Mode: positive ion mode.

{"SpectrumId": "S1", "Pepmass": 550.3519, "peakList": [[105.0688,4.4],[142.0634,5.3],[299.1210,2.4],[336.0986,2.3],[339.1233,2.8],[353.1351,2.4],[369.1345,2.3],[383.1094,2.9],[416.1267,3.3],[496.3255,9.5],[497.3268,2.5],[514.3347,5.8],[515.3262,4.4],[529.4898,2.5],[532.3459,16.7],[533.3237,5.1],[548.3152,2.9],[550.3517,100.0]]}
Precursor loses NH3 to 533.3237. tR 19.3 min.

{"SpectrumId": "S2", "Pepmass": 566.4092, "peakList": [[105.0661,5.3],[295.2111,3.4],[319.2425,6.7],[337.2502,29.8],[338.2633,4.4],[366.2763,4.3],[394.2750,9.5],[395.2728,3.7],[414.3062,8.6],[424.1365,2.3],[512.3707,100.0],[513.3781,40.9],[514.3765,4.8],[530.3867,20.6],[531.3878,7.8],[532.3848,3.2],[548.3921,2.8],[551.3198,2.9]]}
Tentative composition C32H56NO7+. tR 19.7 min.
Peak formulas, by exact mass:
  m/z 513.3781 C29H53O7+
  m/z 530.3867 C32H52NO5+

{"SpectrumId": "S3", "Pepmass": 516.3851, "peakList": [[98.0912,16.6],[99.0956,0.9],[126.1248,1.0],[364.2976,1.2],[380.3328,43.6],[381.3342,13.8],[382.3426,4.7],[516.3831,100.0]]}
Tentative composition C35H50NO2+. Class: Steroids and steroid derivatives. tR 19.6 min.
Structure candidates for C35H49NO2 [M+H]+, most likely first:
  CC1CCC2C(C)C3C(CC4C5CC=C6CC(OC(=O)Cc7ccccc7)CCC6(C)C5CCC43C)N2C1 (in silico), p=0.08
  CC1CCC2C(C)C3CCC4C(CC5C4CC=C4CC(OC(=O)Cc6ccccc6)CCC45C)C3CN2C1 (in silico), p=0.06
  something else, p=0.86
Peak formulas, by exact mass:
  m/z 380.3328 C27H42N+
  m/z 516.3831 precursor

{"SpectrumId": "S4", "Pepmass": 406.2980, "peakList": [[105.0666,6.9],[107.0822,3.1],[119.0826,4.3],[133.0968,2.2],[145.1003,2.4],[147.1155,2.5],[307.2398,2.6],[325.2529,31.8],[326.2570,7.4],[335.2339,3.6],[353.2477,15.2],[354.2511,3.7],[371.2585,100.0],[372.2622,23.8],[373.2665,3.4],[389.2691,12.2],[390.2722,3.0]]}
[M+NH4]+ of C24H36O4; best candidate, uncertain: 3,12-Diketocholanic acid, CC(CCC(=O)O)C1CCC2C3CCC4CC(=O)CCC4(C)C3CC(=O)C12C. Class: Steroids and steroid derivatives. A better scan would help confirm this. tR 19.1 min.
Structure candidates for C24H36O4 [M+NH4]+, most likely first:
  3,12-Diketocholanic acid, CC(CCC(=O)O)C1CCC2C3CCC4CC(=O)CCC4(C)C3CC(=O)C12C, p=0.57
  3,7-Diketocholanic acid, CC(CCC(=O)O)C1CCC2C3C(=O)CC4CC(=O)CCC4(C)C3CCC12C, p=0.06
  7,12-Dioxo-5beta-cholan-24-oic acid, CC(CCC(=O)O)C1CCC2C3C(=O)CC4CCCCC4(C)C3CC(=O)C12C, p=0.03
  something else, p=0.34
Peak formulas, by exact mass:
  m/z 325.2529 C23H33O+
  m/z 353.2477 C24H33O2+
  m/z 371.2585 C24H35O3+
  m/z 389.2691 C24H37O4+

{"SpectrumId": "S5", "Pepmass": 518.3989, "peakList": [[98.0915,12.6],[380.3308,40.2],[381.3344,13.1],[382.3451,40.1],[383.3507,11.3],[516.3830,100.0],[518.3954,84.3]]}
Ranked ion formulas (unconfirmed): C28H57NO5P+ 0.27. tR 19.6 min.

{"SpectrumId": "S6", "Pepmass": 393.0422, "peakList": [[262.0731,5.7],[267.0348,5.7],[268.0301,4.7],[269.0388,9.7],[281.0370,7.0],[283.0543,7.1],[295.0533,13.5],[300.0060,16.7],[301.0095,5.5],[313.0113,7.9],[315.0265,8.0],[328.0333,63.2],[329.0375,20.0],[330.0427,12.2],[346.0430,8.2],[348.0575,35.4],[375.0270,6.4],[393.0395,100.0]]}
Tentative composition C17H17N2O3S3+. tR 19.7 min.
Structure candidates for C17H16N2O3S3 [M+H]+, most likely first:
  COC(=O)c1cc(-c2csc(Nc3cccc(CO)c3)n2)c(SC)s1, p=0.20
  CSc1sc(C(=O)O)c(C)c1-c1csc(Nc2cccc(CO)c2)n1, p=0.06
  something else, p=0.74
Peak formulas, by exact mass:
  m/z 262.0731 C14H16NS2+
  m/z 267.0348 C13H15S3+
  m/z 268.0301 C12H14NS3+
  m/z 269.0388 C14H9N2O2S+
  m/z 281.0370 C15H9N2O2S+
  m/z 283.0543 C15H11N2O2S+
  m/z 295.0533 C16H11N2O2S+
  m/z 300.0060 C11H12N2O2S3+•
  m/z 313.0113 C15H9N2O2S2+
  m/z 315.0265 C15H11N2O2S2+
  m/z 328.0333 C16H12N2O2S2+•
  m/z 346.0430 C16H14N2O3S2+•
  m/z 348.0575 C16H16N2O3S2+•
  m/z 375.0270 C17H15N2O2S3+
  m/z 393.0395 precursor

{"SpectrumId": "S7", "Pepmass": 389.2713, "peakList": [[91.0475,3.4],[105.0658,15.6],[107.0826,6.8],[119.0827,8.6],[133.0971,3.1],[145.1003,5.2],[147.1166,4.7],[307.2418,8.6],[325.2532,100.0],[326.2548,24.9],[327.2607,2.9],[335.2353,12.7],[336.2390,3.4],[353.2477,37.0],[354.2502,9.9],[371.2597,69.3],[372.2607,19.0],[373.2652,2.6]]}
[M+H]+ of C24H36O4; best candidate, uncertain: 3,12-Diketocholanic acid, CC(CCC(=O)O)C1CCC2C3CCC4CC(=O)CCC4(C)C3CC(=O)C12C. Class: Steroids and steroid derivatives. tR 19.1 min.
Structure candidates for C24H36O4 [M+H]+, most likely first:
  3,12-Diketocholanic acid, CC(CCC(=O)O)C1CCC2C3CCC4CC(=O)CCC4(C)C3CC(=O)C12C, p=0.63
  3,7-Diketocholanic acid, CC(CCC(=O)O)C1CCC2C3C(=O)CC4CC(=O)CCC4(C)C3CCC12C, p=0.04
  something else, p=0.33
Peak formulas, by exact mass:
  m/z 145.1003 C11H13+
  m/z 147.1166 C11H15+
  m/z 307.2418 C23H31+
  m/z 325.2532 C23H33O+
  m/z 335.2353 C24H31O+
  m/z 353.2477 C24H33O2+
  m/z 371.2597 C24H35O3+

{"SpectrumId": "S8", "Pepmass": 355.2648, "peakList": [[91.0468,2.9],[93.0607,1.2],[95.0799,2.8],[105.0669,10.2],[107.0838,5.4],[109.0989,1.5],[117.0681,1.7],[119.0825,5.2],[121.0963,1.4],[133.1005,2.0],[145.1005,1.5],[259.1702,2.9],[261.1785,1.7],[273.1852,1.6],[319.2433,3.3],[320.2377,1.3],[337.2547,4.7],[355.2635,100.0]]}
Precursor loses H2O to 337.2547, 2 H2O to 319.2433. Fragments with one fitting formula: 121.0963 C4H13N2O2+. tR 19.8 min.

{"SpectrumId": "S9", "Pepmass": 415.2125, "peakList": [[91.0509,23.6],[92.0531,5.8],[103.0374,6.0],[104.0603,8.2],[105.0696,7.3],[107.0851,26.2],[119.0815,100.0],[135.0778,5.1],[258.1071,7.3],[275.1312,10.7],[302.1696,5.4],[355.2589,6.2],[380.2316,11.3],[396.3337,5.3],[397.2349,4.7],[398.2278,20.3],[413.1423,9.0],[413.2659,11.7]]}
Tentative composition C24H31O6+. Much of the strong signal is not assigned to this ion. tR 19.4 min.

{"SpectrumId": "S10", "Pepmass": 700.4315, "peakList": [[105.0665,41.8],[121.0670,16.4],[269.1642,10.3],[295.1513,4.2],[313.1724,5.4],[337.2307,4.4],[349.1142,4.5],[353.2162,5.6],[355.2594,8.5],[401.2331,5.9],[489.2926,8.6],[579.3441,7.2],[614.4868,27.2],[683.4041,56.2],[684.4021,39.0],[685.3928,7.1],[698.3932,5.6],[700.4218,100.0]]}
Precursor loses NH3 to 683.4041. tR 19.6 min.

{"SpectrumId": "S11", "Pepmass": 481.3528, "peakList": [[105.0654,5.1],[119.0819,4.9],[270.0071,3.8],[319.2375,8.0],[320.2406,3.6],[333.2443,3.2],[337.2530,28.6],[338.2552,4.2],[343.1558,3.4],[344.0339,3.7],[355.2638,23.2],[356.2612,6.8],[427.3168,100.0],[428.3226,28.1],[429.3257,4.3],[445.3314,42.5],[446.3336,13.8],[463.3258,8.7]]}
Tentative composition C28H49O6+. A better scan would help confirm this. tR 19.0 min.

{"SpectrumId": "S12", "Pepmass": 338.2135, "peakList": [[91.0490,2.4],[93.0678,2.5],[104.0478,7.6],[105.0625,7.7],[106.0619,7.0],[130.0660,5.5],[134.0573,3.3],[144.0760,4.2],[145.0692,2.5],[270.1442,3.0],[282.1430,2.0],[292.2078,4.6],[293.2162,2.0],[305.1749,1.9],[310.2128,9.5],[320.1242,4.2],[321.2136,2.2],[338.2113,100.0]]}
Tentative composition C22H28NO2+. Another ion of the same compound would help confirm this. tR 19.0 min.

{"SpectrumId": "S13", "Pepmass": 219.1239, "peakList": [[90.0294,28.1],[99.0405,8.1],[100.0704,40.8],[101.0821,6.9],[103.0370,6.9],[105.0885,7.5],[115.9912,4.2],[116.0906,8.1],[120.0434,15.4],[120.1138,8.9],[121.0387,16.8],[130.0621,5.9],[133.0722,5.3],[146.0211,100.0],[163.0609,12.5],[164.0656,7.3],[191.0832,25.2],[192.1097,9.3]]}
Precursor loses C4H8 to 163.0609. tR 19.4 min.

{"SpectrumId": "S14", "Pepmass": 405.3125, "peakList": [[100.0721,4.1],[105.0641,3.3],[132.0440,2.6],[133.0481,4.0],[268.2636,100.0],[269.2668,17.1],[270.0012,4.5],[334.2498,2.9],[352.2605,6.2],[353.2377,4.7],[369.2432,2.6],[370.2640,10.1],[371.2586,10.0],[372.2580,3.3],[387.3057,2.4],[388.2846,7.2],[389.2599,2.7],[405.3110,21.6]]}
Tentative composition C24H41N2O3+. tR 19.0 min.
Peak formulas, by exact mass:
  m/z 268.2636 C17H34NO+
  m/z 388.2846 C24H38NO3+
  m/z 405.3110 precursor

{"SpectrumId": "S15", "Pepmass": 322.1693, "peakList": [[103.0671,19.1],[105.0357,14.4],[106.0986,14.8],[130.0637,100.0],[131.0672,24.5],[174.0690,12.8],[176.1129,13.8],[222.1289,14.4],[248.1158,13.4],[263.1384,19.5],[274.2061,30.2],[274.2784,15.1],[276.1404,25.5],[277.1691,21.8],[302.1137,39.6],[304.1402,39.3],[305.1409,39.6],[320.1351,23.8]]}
Precursor loses NH3 to 305.1409. Fragments with one fitting formula: 106.0986 C3H12N3O+. tR 19.3 min.

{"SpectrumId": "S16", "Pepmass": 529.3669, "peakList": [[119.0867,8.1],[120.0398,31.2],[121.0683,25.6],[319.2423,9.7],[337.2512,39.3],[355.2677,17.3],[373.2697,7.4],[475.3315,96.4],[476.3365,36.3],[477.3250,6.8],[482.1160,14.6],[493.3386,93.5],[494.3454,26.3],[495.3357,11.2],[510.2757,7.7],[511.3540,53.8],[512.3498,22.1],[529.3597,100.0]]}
Likely formula C31H48N2O5 ([M+H]+, ion C31H49N2O5+). Class: Steroids and steroid derivatives. tR 19.6 min.
Peak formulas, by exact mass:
  m/z 119.0867 C9H11+
  m/z 319.2423 C24H31+
  m/z 373.2697 C19H37N2O5+
  m/z 475.3315 C31H43N2O2+
  m/z 495.3357 C31H45NO4+•
  m/z 511.3540 C31H47N2O4+

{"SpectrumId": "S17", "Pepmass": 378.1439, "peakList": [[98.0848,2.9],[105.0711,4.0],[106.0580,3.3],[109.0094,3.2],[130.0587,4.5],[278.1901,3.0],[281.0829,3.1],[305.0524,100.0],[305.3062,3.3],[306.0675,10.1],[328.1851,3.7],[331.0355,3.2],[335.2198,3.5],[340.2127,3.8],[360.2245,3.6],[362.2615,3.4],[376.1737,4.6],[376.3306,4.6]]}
Ranked ion formulas (unconfirmed): C19H19F3N3O2+ 0.16. tR 19.4 min.

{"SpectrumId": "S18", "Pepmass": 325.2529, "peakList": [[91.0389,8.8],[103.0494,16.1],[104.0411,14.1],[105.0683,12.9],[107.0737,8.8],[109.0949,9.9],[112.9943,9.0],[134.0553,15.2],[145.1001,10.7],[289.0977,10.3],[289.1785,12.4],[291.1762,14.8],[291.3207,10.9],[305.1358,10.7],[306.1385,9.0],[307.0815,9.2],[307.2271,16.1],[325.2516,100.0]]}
Fragments with one fitting formula: 103.0494 C3H7N2O2+, 91.0389 C3H7O3+. tR 19.2 min.

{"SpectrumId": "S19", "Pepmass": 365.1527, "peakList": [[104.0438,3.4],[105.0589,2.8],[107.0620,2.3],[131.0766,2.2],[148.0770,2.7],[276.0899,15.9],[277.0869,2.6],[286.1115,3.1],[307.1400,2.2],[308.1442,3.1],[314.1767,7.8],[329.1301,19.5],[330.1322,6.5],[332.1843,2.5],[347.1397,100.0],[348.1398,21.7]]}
Precursor loses H2O to 347.1397, 2 H2O to 329.1301. tR 19.7 min.

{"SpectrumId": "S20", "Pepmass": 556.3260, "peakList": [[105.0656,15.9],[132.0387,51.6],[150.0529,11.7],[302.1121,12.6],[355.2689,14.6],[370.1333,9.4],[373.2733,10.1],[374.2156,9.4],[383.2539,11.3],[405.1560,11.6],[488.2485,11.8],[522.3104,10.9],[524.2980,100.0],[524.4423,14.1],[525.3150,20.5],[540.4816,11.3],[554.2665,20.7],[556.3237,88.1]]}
Precursor loses CH4O to 524.2980. Fragments with one fitting formula: 105.0656 C3H9N2O2+. tR 19.6 min.

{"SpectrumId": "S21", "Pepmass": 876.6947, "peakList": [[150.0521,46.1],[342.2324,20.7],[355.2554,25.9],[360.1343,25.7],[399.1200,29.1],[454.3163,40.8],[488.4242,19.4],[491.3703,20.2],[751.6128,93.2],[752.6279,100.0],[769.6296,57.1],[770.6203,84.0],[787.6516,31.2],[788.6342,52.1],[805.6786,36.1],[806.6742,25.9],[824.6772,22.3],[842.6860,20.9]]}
Unassigned. tR 19.6 min.

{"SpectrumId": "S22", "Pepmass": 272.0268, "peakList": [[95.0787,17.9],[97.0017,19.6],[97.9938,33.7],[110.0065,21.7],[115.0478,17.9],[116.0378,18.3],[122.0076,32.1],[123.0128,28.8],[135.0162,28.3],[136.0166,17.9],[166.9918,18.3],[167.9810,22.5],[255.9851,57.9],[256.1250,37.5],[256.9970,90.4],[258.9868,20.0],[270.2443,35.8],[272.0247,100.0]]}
Unknown. tR 19.4 min.

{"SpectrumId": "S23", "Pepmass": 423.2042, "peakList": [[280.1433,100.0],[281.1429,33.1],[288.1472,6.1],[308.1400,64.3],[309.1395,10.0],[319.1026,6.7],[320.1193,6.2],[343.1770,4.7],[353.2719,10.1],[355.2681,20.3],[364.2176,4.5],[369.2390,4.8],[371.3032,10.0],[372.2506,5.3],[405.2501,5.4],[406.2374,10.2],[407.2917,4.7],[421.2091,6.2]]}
Tentative composition C23H27N4O4+. tR 19.0 min.
Peak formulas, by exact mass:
  m/z 280.1433 C17H18N3O+
  m/z 281.1429 C18H19NO2+•
  m/z 308.1400 C18H18N3O2+
  m/z 309.1395 C22H17N2+
  m/z 320.1193 C22H14N3+
  m/z 343.1770 C18H23N4O3+

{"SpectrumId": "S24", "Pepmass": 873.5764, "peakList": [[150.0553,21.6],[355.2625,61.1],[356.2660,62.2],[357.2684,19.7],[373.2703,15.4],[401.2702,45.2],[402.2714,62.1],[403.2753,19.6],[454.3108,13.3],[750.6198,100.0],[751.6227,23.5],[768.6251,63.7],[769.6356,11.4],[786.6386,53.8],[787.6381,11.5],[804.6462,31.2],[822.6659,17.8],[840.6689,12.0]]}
Tentative composition C50H81O12+. Another ion of the same compound would help confirm this. Much of the strong signal is not assigned to this ion. tR 19.5 min.

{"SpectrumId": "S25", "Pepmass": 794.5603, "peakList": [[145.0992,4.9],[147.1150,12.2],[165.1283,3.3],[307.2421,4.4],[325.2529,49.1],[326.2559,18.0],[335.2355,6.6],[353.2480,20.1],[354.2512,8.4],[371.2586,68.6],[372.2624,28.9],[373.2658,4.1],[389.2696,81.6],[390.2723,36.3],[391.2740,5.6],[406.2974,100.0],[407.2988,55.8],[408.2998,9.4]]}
[2M+NH4]+ of C24H36O4; best candidate, uncertain: 3,12-Diketocholanic acid, CC(CCC(=O)O)C1CCC2C3CCC4CC(=O)CCC4(C)C3CC(=O)C12C. Class: Steroids and steroid derivatives. Another ion of the same compound would help confirm this. tR 19.1 min.
Peak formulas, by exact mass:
  m/z 307.2421 C23H31+
  m/z 325.2529 C23H33O+
  m/z 335.2355 C24H31O+
  m/z 353.2480 C24H33O2+
  m/z 371.2586 C24H35O3+
  m/z 389.2696 C24H37O4+
  m/z 406.2974 C24H40NO4+
  m/z 407.2988 C21H43O7+

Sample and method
Species: Bacillus velezensis
Acquired on: micrOTOF-Q II
Preparation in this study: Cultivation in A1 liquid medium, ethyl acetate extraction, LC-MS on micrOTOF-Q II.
Sample: medium: A1 liquid medium; material: culture extract; extract: ethyl acetate
Dataset: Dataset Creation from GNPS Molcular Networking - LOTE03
Keywords: Marine, Bacteria
